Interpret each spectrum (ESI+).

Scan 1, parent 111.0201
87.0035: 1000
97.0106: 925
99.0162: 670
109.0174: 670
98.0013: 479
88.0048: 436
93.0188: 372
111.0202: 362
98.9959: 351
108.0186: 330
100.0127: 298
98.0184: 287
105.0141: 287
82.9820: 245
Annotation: Ion formula probably C2H8O3P+. This scan alone may not settle the call. Some main peaks are unassigned, so the spectrum may be mixed. Eluted at 6.2 min.

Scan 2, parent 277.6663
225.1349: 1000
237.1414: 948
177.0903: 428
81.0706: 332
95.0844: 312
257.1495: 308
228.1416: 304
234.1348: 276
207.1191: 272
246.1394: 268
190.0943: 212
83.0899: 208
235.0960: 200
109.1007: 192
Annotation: No annotation. Eluted at 6.2 min.

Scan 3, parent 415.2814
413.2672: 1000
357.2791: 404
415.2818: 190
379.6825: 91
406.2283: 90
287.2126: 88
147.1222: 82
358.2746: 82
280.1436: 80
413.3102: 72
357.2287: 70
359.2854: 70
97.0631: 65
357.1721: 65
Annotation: Ion formula probably C24H40NaO4+. Eluted at 6.3 min.

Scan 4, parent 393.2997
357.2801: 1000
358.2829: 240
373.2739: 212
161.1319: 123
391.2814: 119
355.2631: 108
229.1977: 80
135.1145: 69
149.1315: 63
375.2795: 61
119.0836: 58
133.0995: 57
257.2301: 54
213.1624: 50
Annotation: C24H41O4+; most likely C24H40O4 as [M+H]+. No structure assigned. Class: Steroids and steroid derivatives. (p = 0.78). Eluted at 6.4 min.
Ranked candidates for C24H40O4 [M+H]+: Hyodeoxycholic acid, CC(CCC(=O)O)C1CCC2C3CC(O)C4CC(O)CCC4(C)C3CCC12C (0.09); Deoxycholic acid, CC(CCC(=O)O)C1CCC2C3CCC4CC(O)CCC4(C)C3CC(O)C12C (0.06); something else (0.85)
Annotated peaks: m/z 149.1315 C11H17+; m/z 161.1319 C12H17+; m/z 213.1624 C16H21+; m/z 357.2801 C24H37O2+

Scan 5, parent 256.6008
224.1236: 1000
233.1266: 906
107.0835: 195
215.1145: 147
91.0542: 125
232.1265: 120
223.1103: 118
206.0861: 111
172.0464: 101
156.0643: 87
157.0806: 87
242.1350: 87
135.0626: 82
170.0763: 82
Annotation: No annotation. Eluted at 6.5 min.

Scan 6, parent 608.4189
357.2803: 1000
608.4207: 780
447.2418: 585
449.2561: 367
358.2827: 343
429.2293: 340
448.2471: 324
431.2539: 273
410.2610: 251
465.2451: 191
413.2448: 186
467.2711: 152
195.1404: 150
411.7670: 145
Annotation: Unassigned. Eluted at 6.8 min.

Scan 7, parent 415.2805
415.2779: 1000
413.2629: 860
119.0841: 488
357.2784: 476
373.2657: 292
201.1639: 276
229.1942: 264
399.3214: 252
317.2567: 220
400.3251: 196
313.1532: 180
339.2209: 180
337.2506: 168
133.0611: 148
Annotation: Ion formula probably C24H40NaO4+. Eluted at 6.8 min.

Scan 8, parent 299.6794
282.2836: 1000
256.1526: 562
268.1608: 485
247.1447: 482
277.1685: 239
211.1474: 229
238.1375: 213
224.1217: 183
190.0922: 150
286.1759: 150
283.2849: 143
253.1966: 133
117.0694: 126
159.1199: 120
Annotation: No annotation. Eluted at 7.0 min.

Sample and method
Source: Mus musculus
Mass spectrometer: maXis
Preparation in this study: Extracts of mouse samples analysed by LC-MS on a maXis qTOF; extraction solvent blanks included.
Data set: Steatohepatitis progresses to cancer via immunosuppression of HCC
